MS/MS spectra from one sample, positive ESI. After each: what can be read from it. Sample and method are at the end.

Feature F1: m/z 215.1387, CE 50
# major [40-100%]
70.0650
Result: [M+H]+ of C10H18N2O3; probably H-Pro-Val-OH, CC(C)C(NC(=O)C1CCCN1)C(=O)O or a near isomer. Class: Carboxylic acids and derivatives. Retention time: 17.7 min.
Chance of each structure for C10H18N2O3 [M+H]+: H-Pro-Val-OH, CC(C)C(NC(=O)C1CCCN1)C(=O)O: 0.77; other: 0.23
Fragment ions: 70.0650 C4H8N+ loss of C6H11NO3

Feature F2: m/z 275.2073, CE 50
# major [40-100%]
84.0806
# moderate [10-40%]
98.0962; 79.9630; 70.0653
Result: Ion C12H27N4O3+, likely [M+H]+ of C12H26N4O3; structure open. Class: Carboxylic acids and derivatives. Retention time: 17.6 min.
Fragment ions: 70.0653 C4H8N+; 84.0806 C5H10N+ loss of C7H17N3O3; 98.0962 C6H12N+ loss of C6H15N3O3

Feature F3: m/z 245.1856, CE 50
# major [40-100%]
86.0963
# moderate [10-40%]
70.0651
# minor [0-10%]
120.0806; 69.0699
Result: Tentatively H-Leu-Ile-OH, CCC(C)C(NC(=O)C(N)CC(C)C)C(=O)O or a related isomer (C12H24N2O3, [M+H]+). Class: Carboxylic acids and derivatives. Retention time: 17.7 min.
Fragment ions: 69.0699 C5H9+ loss of C7H16N2O3; 70.0651 C4H8N+ loss of C8H17NO3; 86.0963 C5H12N+ loss of C7H13NO3; 120.0806 C8H10N+ loss of C4H15NO3

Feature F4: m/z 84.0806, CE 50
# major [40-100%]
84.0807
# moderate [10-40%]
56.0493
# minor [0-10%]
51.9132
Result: Ion C5H10N+, likely [M+H]+ of C5H9N; structure open. This scan alone may not settle the call. Retention time: 17.7 min.
Chance of each structure for C5H9N [M+H]+: 2-Methylbutyronitrile, CCC(C)C#N: 0.13; other: 0.87
Fragment ions: 56.0493 C3H6N+ loss of C2H4; 84.0807 precursor

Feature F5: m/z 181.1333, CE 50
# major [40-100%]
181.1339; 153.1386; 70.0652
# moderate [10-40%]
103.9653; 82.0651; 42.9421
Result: Ion C10H17N2O+, likely [M+H]+ of C10H16N2O; structure open. Retention time: 17.7 min.
Chance of each structure for C10H16N2O [M+H]+: 2-(3,4-dihydro-2H-pyrrol-4-yl)piperidine-1-carbaldehyde, O=CN1CCCCC1C1C=NCC1: 0.16; Smipine, O=CN1CCCCC1C1=NCCC1: 0.10; other: 0.74
Fragment ions: 70.0652 C4H8N+ loss of C6H9NO; 82.0651 C5H8N+ loss of C5H9NO; 153.1386 C9H17N2+ loss of CO; 181.1339 precursor

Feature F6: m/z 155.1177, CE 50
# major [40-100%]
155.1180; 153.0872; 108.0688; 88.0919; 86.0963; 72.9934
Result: Ion C8H15N2O+, likely [M+H]+ of C8H14N2O; structure open. Retention time: 17.6 min.

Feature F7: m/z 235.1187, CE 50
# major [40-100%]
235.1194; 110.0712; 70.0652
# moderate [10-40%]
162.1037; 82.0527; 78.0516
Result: Likely Cyclo(his-pro), O=C1C(Cc2cnc[nH]2)N=C(O)C2CCCN12 (C11H14N4O2, [M+H]+). Class: Carboxylic acids and derivatives. Retention time: 17.6 min.
Chance of each structure for C11H14N4O2 [M+H]+: Cyclo(his-pro), O=C1C(Cc2cnc[nH]2)N=C(O)C2CCCN12: 0.85; other: 0.15
Fragment ions: 70.0652 C4H8N+ pyrrolinium (proline/pyrrolidine immonium); 110.0712 C5H8N3+ histidine immonium; 235.1194 precursor

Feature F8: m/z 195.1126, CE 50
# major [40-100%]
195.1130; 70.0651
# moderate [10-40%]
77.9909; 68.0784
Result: Ion C10H15N2O2+, likely [M+H]+ of C10H14N2O2; structure open. Retention time: 17.7 min.
Fragment ions: 70.0651 C4H8N+ loss of C6H7NO2; 195.1130 precursor

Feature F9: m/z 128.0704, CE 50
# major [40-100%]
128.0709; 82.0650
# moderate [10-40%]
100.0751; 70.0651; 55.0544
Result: Ion C6H10NO2+, likely [M+H]+ of C6H9NO2; structure open. Retention time: 17.6 min.
Fragment ions: 55.0544 C4H7+ loss of C2H3NO2; 70.0651 C4H8N+ loss of C2H2O2; 82.0650 C5H8N+ loss of CH2O2; 100.0751 C5H10NO+ loss of CO; 128.0709 precursor

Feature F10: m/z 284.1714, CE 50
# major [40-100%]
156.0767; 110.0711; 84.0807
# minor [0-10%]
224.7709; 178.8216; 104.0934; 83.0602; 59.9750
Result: [M+H]+ of C12H21N5O3; probably lysylhistidine, NCCCCC(N)C(=O)NC(Cc1cnc[nH]1)C(=O)O or a near isomer. Class: Carboxylic acids and derivatives. Retention time: 17.7 min.
Chance of each structure for C12H21N5O3 [M+H]+: lysylhistidine, NCCCCC(N)C(=O)NC(Cc1cnc[nH]1)C(=O)O: 0.71; other: 0.29
Fragment ions: 83.0602 C4H7N2+; 84.0807 C5H10N+; 110.0711 C5H8N3+ loss of C7H14N2O3; 156.0767 C6H10N3O2+ loss of C6H12N2O

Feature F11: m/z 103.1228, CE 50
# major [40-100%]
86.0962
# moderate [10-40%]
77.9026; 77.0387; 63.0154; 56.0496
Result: Ion C5H15N2+, likely [M+H]+ of C5H14N2; structure open. Class: Organonitrogen compounds. Retention time: 17.7 min.
Chance of each structure for C5H14N2 [M+H]+: Cadaverine, NCCCCCN: 0.34; Dimethylaminopropylamine, CN(C)CCCN: 0.07; N-Isopropylethylenediamine, CC(C)NCCN: 0.06; other: 0.53
Fragment ions: 56.0496 C3H6N+ loss of C2H9N; 86.0962 C5H12N+ loss of NH3

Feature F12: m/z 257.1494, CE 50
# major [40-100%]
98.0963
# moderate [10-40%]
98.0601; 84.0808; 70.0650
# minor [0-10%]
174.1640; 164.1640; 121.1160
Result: Ion C12H21N2O4+, likely [M+H]+ of C12H20N2O4; structure open. Class: Carboxylic acids and derivatives. Retention time: 17.7 min.
Chance of each structure for C12H20N2O4 [M+H]+: CCC(C)C(NC(=O)CN1CCCC1=O)C(=O)O: 0.10; CC(C)CC(NC(=O)C1CCCN1C=O)C(=O)O (in silico): 0.06; CCC(C)C(NC(=O)C1CCCN1C=O)C(=O)O (in silico): 0.05; CC(C)CC(NC(=O)CN1CCCC1=O)C(=O)O: 0.03; other: 0.76
Fragment ions: 70.0650 C4H8N+ loss of C8H13NO4; 84.0808 C5H10N+ loss of C7H11NO4; 98.0601 C5H8NO+ loss of C7H13NO3; 98.0963 C6H12N+ loss of C6H9NO4

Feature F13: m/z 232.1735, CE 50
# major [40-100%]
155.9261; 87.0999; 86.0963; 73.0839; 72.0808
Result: Composition C11H23N2O3+; not identified further. The selected precursor is its M+1 isotope peak. Retention time: 17.6 min.

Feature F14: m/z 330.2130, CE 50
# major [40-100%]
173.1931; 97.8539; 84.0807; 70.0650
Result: Ion C14H28N5O4+, likely [M+H]+ of C14H27N5O4; structure open. This scan alone may not settle the call. Retention time: 17.6 min.
Fragment ions: 70.0650 C4H8N+; 84.0807 C5H10N+

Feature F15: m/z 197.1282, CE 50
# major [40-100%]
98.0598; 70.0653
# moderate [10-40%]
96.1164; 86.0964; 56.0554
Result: Ion C10H17N2O2+, likely [M+H]+ of C10H16N2O2; structure open. Retention time: 17.7 min.
Fragment ions: 70.0653 C4H8N+ loss of C6H9NO2; 86.0964 C5H12N+ loss of C5H5NO2; 98.0598 C5H8NO+ loss of C5H9NO

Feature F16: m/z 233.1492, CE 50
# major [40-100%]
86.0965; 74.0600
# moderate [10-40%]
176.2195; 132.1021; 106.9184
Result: Tentatively Threonylleucine, CC(C)CC(NC(=O)C(N)C(C)O)C(=O)O or a related isomer (C10H20N2O4, [M+H]+). Class: Carboxylic acids and derivatives. Retention time: 17.6 min.
Chance of each structure for C10H20N2O4 [M+H]+: 2-[(3-amino-2-hydroxybutanoyl)amino]-4-methylpentanoic acid, CC(C)CC(NC(=O)C(O)C(C)N)C(=O)O: 0.15; Threonylleucine, CC(C)CC(NC(=O)C(N)C(C)O)C(=O)O: 0.07; other: 0.78
Fragment ions: 74.0600 C3H8NO+ loss of C7H13NO3; 86.0965 C5H12N+ loss of C5H9NO4; 132.1021 C6H14NO2+ loss of C4H7NO2

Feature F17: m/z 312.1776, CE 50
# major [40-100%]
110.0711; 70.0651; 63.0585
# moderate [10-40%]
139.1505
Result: Ion C12H22N7O3+, likely [M+H]+ of C12H21N7O3; structure open. Retention time: 17.7 min.
Chance of each structure for C12H21N7O3 [M+H]+: histidylarginine, NC(N)=NCCCC(NC(=O)C(N)Cc1cnc[nH]1)C(=O)O: 0.44; other: 0.56
Fragment ions: 70.0651 C4H8N+; 110.0711 C5H8N3+

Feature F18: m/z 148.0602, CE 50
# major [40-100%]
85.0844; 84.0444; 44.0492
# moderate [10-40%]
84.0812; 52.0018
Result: Ion C5H10NO4+, likely [M+H]+ of C5H9NO4; structure open. The spectrum may be mixed. Retention time: 17.7 min.
Chance of each structure for C5H9NO4 [M+H]+: glutamic acid, NC(CCC(=O)O)C(=O)O: 0.43; 4-Hydroxyglutamate semialdehyde, NC(CC(O)C=O)C(=O)O: 0.10; other: 0.47
Fragment ions: 44.0492 C2H6N+ loss of C3H4O4; 84.0444 C4H6NO+ loss of CH2O2 + H2O

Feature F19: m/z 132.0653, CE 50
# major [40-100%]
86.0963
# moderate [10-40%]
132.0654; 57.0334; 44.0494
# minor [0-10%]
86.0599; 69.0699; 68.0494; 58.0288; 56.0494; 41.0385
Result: Composition C5H10NO3+; not identified further. Much of the strong signal is not assigned to this ion. The spectrum may be mixed. Retention time: 17.7 min.

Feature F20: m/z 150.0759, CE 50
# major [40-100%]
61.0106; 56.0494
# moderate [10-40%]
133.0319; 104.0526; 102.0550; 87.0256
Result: Ion C5H12NO4+, likely [M+H]+ of C5H11NO4; structure open. Much of the strong signal is not assigned to this ion. The spectrum may be mixed. Retention time: 17.7 min.

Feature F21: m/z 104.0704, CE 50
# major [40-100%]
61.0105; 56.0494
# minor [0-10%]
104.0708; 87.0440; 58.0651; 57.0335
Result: Ion C4H10NO2+, likely [M+H]+ of C4H9NO2; structure open. Retention time: 17.7 min.
Chance of each structure for C4H9NO2 [M+H]+: (3-aminooxetan-3-yl)methanol, NC1(CO)COC1: 0.11; other: 0.89
Fragment ions: 56.0494 C3H6N+ loss of CH4O2; 57.0335 C3H5O+ loss of CH5NO; 58.0651 C3H8N+ loss of CH2O2; 87.0440 C4H7O2+ loss of NH3; 104.0708 precursor

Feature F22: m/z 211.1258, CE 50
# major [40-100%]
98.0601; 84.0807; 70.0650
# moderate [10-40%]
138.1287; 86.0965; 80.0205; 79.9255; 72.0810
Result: Fragments with one fitting formula: 86.0965 C5H12N+, 84.0807 C5H10N+, 72.0810 C4H10N+, 70.0650 C4H8N+. Commonly read as 84.0807 (lysine or pipecolate immonium), 70.0650 (proline immonium), though other structures fit. The spectrum may be mixed. Retention time: 17.6 min.

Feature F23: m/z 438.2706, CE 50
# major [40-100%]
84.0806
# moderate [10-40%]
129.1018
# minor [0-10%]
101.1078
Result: Tentatively Lys-Lys-Tyr, NCCCCC(N)C(=O)NC(CCCCN)C(=O)NC(Cc1ccc(O)cc1)C(=O)O or a related isomer (C21H35N5O5, [M+H]+). Retention time: 17.7 min.
Chance of each structure for C21H35N5O5 [M+H]+: Lysyl-tyrosyl-lysine acetate, NCCCCC(N)C(=O)NC(Cc1ccc(O)cc1)C(=O)NC(CCCCN)C(=O)O: 0.28; Lys-Lys-Tyr, NCCCCC(N)C(=O)NC(CCCCN)C(=O)NC(Cc1ccc(O)cc1)C(=O)O: 0.24; other: 0.48
Fragment ions: 84.0806 C5H10N+; 101.1078 C5H13N2+; 129.1018 C6H13N2O+

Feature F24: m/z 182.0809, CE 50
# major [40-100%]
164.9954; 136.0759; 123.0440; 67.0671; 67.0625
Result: Ion C9H12NO3+, likely [M+H]+ of C9H11NO3; structure open. Retention time: 17.7 min.
Chance of each structure for C9H11NO3 [M+H]+: o-Tyrosine, NC(Cc1ccccc1O)C(=O)O: 0.43; Adrenalone, CNCC(=O)c1ccc(O)c(O)c1: 0.11; other: 0.46
Fragment ions: 123.0440 C7H7O2+ loss of C2H5NO; 136.0759 C8H10NO+ loss of CH2O2

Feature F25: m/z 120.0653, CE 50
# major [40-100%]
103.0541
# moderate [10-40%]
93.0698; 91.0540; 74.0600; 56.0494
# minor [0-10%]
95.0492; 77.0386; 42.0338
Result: Composition C4H10NO3+; not identified further. The spectrum may be mixed. Retention time: 17.7 min.

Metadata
Organism: Escherichia coli
MS platform: Thermo Orbitrap Exploris 240
Run details: treatment: untreated growth control; time: 2 h; strain: clinical isolate; material: culture supernatant; sample source: E coli bacteria medium supernatant; timepoint: 2h
Dataset: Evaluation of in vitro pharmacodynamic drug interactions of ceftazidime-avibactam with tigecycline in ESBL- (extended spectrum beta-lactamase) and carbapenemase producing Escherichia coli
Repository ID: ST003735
